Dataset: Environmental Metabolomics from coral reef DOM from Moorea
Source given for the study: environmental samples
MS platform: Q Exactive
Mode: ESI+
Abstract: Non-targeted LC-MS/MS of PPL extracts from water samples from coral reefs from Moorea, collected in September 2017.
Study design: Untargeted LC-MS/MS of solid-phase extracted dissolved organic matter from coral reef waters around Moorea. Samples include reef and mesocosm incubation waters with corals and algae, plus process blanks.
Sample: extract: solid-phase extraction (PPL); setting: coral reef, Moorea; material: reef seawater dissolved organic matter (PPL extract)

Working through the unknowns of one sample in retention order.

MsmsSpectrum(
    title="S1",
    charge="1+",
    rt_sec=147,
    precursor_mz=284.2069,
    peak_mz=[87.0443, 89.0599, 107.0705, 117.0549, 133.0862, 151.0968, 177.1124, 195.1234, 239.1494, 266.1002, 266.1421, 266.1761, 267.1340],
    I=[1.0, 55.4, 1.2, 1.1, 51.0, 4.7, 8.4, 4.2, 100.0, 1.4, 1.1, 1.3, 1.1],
    ann=["", "C4H9O2+", "", "", "C6H13O3+", "C6H15O4+", "", "C8H19O5+ (C4H11NO lost)", "C10H23O6+ (C2H7N lost)", "", "", "", ""]
)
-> Tentatively 3,6,9,12,15-Pentaoxaheptadecan-1-ol, CCOCCOCCOCCOCCOCCO (C12H26O6, [M+NH4]+). Likely class: Organooxygen compounds. Estimated probability 0.55.
Candidates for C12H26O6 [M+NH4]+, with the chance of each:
- 3,6,9,12,15-Pentaoxaheptadecan-1-ol, CCOCCOCCOCCOCCOCCO 0.55
- other 0.45

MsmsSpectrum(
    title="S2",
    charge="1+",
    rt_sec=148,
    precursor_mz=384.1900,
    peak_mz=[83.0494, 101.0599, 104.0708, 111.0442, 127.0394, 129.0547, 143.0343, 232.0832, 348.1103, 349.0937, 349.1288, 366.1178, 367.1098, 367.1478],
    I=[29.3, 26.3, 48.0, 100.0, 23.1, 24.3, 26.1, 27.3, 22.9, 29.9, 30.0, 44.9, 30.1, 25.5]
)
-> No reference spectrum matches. Formula: undetermined. By mass alone: 143.0343 C6H7O4+, 129.0547 C6H9O3+, 127.0394 C6H7O3+, 111.0442 C6H7O2+, 104.0708 C4H10NO2+, 101.0599 C5H9O2+, 83.0494 C5H7O+.

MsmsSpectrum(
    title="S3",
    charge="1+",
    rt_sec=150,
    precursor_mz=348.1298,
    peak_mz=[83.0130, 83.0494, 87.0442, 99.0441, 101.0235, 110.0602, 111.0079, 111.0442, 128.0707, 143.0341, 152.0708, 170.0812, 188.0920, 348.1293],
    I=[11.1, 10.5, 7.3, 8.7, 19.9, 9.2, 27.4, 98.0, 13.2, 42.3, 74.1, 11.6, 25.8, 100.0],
    ann=["C4H3O2+", "C5H7O+", "C4H7O2+", "C5H7O2+", "C4H5O3+", "C6H8NO+", "C5H3O3+", "C6H7O2+", "C6H10NO2+", "C6H7O4+", "C8H10NO2+", "C8H12NO3+", "C8H14NO4+", "C14H22NO9+ (precursor)"]
)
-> Ion formula probably C14H22NO9+. Estimated probability 0.89.

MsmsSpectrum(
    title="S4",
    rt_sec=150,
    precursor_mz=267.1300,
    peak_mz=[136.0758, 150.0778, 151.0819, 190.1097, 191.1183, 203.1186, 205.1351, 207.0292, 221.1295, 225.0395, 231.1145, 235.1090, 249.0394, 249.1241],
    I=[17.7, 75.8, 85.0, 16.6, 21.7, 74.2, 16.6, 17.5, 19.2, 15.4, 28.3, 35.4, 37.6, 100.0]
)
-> Probably not a sample metabolite as such: calcium adduct ion, CaC10H27O3S+. Estimated probability 0.52.

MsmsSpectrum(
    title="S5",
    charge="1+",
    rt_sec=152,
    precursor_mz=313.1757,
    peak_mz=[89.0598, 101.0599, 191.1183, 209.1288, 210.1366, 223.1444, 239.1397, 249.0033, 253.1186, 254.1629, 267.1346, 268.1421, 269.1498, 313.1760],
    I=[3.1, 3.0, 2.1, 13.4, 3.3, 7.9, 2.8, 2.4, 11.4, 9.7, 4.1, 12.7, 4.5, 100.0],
    ann=["C4H9O2+", "C5H9O2+", "C11H15N2O+", "C11H17N2O2+", "C11H18N2O2+•", "C12H19N2O2+ (C3H6O3 lost)", "C12H19N2O3+ (C3H6O2 lost)", "", "C12H17N2O4+ (C3H8O lost)", "C13H22N2O3+•", "C13H19N2O4+ (C2H6O lost)", "C13H20N2O4+•", "C13H21N2O4+ (C2H4O lost)", "C15H25N2O5+ (precursor)"]
)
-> Ion formula probably C15H25N2O5+. Estimated probability 0.75.

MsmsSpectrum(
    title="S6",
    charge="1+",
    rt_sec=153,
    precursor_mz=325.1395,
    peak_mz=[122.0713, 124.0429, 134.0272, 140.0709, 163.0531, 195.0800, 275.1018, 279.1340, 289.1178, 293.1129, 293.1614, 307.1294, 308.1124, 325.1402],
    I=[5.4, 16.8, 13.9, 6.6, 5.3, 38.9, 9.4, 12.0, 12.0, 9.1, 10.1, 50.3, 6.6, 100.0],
    ann=["", "", "", "C7H10NO2+", "", "C14H11O+", "", "C14H19N2O4+ (CH2O2 lost)", "C15H17N2O4+ (2 H2O lost)", "C14H17N2O5+ (CH4O lost)", "", "C15H19N2O5+ (H2O lost)", "C15H18NO6+ (NH3 lost)", "C15H21N2O6+ (precursor)"]
)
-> Likely formula C15H20N2O6 ([M+H]+, ion C15H21N2O6+). Estimated probability 0.86.

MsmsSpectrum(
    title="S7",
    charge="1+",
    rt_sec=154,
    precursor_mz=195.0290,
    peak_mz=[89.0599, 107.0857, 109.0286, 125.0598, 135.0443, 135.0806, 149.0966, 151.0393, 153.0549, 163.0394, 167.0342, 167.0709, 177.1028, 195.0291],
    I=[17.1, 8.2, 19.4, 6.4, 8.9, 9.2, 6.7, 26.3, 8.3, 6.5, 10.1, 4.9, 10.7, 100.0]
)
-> Ion formula C9H7O5+; adduct and structure open.

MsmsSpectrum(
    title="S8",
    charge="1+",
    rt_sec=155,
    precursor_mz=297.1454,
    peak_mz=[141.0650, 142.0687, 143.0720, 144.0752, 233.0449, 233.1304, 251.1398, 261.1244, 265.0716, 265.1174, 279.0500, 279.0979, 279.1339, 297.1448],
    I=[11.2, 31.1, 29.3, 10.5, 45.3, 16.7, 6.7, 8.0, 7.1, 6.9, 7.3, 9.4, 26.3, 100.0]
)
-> Ion formula probably C14H21N2O5+. A better scan would help confirm this.

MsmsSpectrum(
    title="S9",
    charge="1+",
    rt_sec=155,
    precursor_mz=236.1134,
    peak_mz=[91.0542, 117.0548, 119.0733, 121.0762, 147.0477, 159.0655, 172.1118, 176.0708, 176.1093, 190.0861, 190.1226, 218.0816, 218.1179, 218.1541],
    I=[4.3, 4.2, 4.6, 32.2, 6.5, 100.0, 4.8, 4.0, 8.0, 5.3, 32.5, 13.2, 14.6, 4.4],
    ann=["C7H7+", "C5H9O3+", "", "", "", "C7H11O4+ (C2H7NO2 lost)", "", "", "", "", "", "", "", ""]
)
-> Likely triacetin, CC(=O)OCC(COC(C)=O)OC(C)=O (C9H14O6, [M+NH4]+). Estimated probability 0.77.
Candidates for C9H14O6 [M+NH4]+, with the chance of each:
- triacetin, CC(=O)OCC(COC(C)=O)OC(C)=O 0.77
- 1,1-diacetyloxypropan-2-yl acetate, CC(=O)OC(C)C(OC(C)=O)OC(C)=O 0.04
- other 0.19

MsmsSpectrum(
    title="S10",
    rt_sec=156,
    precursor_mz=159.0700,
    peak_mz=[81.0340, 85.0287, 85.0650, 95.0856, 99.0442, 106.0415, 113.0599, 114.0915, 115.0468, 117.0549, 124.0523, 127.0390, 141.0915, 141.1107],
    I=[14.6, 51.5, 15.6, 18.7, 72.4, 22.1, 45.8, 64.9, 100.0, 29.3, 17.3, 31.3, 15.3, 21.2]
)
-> Reads as inorganic or metal-containing ion. A better scan would help confirm this. Estimated probability 0.78.

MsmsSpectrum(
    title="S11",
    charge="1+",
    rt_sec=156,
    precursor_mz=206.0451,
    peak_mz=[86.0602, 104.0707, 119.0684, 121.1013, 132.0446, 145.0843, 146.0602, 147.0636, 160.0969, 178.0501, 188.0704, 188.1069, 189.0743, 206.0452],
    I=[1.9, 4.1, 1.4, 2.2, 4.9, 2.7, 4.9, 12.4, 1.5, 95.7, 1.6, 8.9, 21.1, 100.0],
    ann=["", "", "", "", "C8H6NO+ (C2H2O3 lost)", "", "", "", "", "C9H8NO3+ (CO lost)", "", "", "", "C10H8NO4+ (precursor)"]
)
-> Likely xanthurenic acid, O=C(O)c1cc(O)c2cccc(O)c2n1 (C10H7NO4, [M+H]+). Likely class: Quinolines and derivatives. Estimated probability 0.72.
Candidates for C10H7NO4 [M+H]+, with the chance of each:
- xanthurenic acid, O=C(O)c1cc(O)c2cccc(O)c2n1 0.72
- other 0.28

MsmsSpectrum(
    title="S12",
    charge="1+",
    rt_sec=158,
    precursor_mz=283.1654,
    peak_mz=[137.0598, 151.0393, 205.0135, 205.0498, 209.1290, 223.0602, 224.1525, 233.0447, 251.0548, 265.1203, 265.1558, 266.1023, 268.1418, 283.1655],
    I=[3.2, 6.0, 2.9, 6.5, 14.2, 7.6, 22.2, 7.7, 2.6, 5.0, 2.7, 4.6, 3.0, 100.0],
    ann=["C8H9O2+", "C8H7O3+", "", "", "C11H17N2O2+ (C3H6O2 lost)", "", "C12H20N2O2+•", "", "", "", "C14H21N2O3+ (H2O lost)", "", "C13H20N2O4+•", "C14H23N2O4+ (precursor)"]
)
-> Ion formula probably C14H23N2O4+. Estimated probability 0.54.

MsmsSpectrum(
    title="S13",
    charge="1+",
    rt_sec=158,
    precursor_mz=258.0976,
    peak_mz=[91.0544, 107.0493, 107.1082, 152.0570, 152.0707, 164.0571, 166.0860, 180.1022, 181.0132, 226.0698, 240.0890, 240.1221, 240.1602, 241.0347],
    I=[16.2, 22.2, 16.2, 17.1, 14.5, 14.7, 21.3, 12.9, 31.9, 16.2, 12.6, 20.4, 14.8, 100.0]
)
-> Ion formula probably C12H12N5O2+. A better scan would help confirm this.

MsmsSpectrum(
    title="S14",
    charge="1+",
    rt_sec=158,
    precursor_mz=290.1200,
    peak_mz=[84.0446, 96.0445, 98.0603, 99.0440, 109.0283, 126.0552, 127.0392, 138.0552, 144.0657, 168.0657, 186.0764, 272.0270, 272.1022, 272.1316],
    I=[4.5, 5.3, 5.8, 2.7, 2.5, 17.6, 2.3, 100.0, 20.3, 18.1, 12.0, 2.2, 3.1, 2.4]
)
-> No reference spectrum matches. Formula: undetermined. By mass alone: 138.0552 C7H8NO2+, 126.0552 C6H8NO2+, 98.0603 C5H8NO+, 96.0445 C5H6NO+.

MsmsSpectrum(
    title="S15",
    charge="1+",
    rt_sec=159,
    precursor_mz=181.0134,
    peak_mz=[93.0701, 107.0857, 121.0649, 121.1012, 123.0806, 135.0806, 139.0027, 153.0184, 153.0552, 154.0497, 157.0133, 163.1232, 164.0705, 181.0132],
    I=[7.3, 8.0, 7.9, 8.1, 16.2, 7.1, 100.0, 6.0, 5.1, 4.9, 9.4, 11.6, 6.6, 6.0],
    ann=["", "", "", "", "", "", "", "C7H5O4+ (CO lost)", "", "", "", "", "", "C8H5O5+ (precursor)"]
)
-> Ion formula probably C8H5O5+. Estimated probability 0.72.

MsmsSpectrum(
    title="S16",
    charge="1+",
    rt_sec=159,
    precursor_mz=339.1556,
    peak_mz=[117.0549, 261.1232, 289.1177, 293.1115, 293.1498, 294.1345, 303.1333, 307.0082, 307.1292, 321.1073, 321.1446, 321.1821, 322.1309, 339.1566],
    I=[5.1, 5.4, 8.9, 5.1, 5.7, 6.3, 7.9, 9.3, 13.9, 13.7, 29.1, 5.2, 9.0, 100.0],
    ann=["C5H9O3+", "C14H17N2O3+ (C2H6O3 lost)", "C15H17N2O4+ (CH6O2 lost)", "", "C15H21N2O4+ (CH2O2 lost)", "C15H20NO5+ (CH3NO lost)", "C16H19N2O4+ (2 H2O lost)", "", "C15H19N2O5+ (CH4O lost)", "", "C16H21N2O5+ (H2O lost)", "", "", "C16H23N2O6+ (precursor)"]
)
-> Ion formula probably C16H23N2O6+. Estimated probability 0.81.

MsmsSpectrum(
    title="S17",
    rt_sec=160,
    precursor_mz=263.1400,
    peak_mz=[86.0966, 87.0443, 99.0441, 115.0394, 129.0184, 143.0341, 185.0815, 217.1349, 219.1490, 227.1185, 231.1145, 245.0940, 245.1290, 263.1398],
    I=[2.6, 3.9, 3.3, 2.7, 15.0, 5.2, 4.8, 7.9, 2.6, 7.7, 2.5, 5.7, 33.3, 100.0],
    ann=["C5H12N+", "C4H7O2+", "C5H7O2+", "C5H7O3+", "", "", "", "", "C13H19N2O+ (CO2 lost)", "C14H15N2O+ (2 H2O lost)", "", "", "C14H17N2O2+ (H2O lost)", "C14H19N2O3+ (precursor)"]
)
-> Ion formula C14H19N2O3+; adduct and structure open. A better scan would help confirm this. Estimated probability 0.95.

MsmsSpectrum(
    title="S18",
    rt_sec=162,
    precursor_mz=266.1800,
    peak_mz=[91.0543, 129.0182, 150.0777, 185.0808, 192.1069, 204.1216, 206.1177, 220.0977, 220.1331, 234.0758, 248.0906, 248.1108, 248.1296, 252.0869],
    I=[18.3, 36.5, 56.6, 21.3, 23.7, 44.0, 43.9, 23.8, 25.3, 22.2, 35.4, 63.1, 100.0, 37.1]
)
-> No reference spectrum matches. Formula: undetermined.

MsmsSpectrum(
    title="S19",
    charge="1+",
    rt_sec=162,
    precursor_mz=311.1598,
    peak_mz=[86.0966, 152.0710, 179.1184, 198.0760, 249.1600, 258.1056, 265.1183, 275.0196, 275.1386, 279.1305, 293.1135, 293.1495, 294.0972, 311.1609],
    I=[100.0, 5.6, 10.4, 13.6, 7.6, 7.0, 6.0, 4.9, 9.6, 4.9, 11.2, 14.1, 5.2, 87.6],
    ann=["C5H12N+", "C8H10NO2+", "C10H15N2O+", "C9H12NO4+", "C14H21N2O2+ (CH2O3 lost)", "", "C13H17N2O4+ (C2H6O lost)", "", "C15H19N2O3+ (2 H2O lost)", "", "", "C15H21N2O4+ (H2O lost)", "", "C15H23N2O5+ (precursor)"]
)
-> Likely formula C15H22N2O5 ([M+H]+, ion C15H23N2O5+). Likely class: Carboxylic acids and derivatives. Estimated probability 0.84.

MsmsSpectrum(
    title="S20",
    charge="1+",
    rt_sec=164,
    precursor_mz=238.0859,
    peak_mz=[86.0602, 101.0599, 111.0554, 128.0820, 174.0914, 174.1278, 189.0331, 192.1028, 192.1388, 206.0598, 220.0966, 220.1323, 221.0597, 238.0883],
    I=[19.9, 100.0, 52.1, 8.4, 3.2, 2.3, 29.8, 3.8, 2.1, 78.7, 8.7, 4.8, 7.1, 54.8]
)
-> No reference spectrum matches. Formula candidates: C7H16N3O4S+ (score 0.70, explains 75%). The first would be C7H15N3O4S as [M+H]+. Under C7H16N3O4S+: assigned ions: 221.0597 C7H13N2O4S+, 206.0598 C6H12N3O3S+, 189.0331 C6H9N2O3S+, 128.0820 C5H10N3O+, 111.0554 C5H7N2O+, 101.0599 C5H9O2+, 86.0602 C4H8NO+. Losses from the precursor: CH4O to 206.0598.

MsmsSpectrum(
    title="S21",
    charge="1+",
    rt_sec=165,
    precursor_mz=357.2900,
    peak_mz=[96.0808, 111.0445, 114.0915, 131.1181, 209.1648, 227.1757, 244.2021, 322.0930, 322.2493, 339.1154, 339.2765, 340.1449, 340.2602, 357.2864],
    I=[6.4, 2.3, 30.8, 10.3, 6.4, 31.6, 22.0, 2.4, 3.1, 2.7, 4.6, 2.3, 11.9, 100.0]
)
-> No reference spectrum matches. Formula: undetermined. By mass alone: 131.1181 C6H15N2O+, 114.0915 C6H12NO+, 111.0445 C6H7O2+, 96.0808 C6H10N+.

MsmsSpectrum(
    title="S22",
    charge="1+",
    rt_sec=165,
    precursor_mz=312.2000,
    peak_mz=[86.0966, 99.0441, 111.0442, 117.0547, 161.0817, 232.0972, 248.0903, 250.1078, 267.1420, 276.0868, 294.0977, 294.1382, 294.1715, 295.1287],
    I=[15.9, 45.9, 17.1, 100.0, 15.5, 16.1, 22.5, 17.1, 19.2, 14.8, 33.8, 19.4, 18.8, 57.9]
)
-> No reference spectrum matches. Formula: undetermined. Losses from the precursor: C2H7N to 267.1420. By mass alone: 111.0442 C6H7O2+, 99.0441 C5H7O2+, 86.0966 C5H12N+. Commonly read as 86.0966 (leucine or isoleucine immonium), though other structures fit.

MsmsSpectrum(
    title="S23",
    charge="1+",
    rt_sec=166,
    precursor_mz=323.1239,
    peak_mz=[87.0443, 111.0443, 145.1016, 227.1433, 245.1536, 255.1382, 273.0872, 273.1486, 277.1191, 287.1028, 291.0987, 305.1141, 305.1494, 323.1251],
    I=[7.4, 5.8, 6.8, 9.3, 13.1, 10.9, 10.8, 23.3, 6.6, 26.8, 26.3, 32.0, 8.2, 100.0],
    ann=["C4H7O2+", "C6H7O2+", "C11H13+", "", "", "", "C14H13N2O4+ (CH6O2 lost)", "", "C14H17N2O4+ (CH2O2 lost)", "C15H15N2O4+ (2 H2O lost)", "C14H15N2O5+ (CH4O lost)", "C15H17N2O5+ (H2O lost)", "", "C15H19N2O6+ (precursor)"]
)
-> Ion formula probably C15H19N2O6+. Estimated probability 0.72.

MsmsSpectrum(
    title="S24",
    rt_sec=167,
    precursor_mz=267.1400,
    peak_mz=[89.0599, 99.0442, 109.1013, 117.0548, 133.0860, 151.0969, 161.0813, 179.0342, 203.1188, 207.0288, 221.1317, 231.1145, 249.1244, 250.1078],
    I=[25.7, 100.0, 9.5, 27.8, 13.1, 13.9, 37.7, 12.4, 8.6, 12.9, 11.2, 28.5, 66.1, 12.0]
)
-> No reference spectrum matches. Formula: undetermined. By mass alone: 109.1013 C8H13+, 99.0442 C5H7O2+, 89.0599 C4H9O2+. Commonly read as 89.0599 (polyethylene glycol unit), though other structures fit.

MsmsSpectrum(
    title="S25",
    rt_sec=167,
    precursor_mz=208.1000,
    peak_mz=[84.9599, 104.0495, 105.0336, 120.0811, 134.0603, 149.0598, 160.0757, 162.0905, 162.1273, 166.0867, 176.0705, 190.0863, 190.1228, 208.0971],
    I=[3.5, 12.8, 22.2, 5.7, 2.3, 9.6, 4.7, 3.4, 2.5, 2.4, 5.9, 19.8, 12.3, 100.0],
    ann=["", "C7H6N+", "C7H5O+", "C8H10N+ (C3H4O3 lost)", "C8H8NO+ (C3H6O2 lost)", "C9H9O2+ (C2H5NO lost)", "C10H10NO+ (CH4O2 lost)", "", "", "C9H12NO2+ (C2H2O lost)", "C10H10NO2+ (CH4O lost)", "C11H12NO2+ (H2O lost)", "", "C11H14NO3+ (precursor)"]
)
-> Likely formula C11H13NO3 ([M+H]+, ion C11H14NO3+). Estimated probability 0.84.

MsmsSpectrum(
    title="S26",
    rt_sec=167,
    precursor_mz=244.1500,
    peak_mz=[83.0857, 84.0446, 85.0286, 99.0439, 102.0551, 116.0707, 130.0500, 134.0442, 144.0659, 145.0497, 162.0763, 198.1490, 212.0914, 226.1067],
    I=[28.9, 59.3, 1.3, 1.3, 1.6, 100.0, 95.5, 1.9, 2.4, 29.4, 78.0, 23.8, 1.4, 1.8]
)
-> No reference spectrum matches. Formula: undetermined. By mass alone: 83.0857 C6H11+.

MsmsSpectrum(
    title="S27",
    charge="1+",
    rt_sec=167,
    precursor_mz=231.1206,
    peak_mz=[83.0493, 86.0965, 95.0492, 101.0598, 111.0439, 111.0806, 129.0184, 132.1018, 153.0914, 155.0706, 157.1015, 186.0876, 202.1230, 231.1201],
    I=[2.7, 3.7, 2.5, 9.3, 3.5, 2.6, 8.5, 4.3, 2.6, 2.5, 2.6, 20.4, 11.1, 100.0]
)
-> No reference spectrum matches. Formula: undetermined. By mass alone: 157.1015 C12H13+, 155.0706 C8H11O3+, 111.0439 C6H7O2+, 86.0965 C5H12N+. Commonly read as 86.0965 (leucine or isoleucine immonium), though other structures fit.

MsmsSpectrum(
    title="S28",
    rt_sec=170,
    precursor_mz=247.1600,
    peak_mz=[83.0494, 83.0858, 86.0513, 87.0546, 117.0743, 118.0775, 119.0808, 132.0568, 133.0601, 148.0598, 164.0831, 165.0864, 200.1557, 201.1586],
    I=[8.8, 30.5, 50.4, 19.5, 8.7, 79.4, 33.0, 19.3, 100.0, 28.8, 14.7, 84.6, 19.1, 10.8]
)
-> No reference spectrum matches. Formula: undetermined.

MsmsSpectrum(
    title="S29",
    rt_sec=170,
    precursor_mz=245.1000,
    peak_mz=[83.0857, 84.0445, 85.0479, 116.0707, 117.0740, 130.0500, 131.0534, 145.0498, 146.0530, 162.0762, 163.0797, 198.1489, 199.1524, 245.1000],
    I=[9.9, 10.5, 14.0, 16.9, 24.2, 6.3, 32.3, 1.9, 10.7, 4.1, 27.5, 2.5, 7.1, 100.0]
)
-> Ion formula C9H18NaO6+; adduct and structure open. This ion alone may not settle the call.
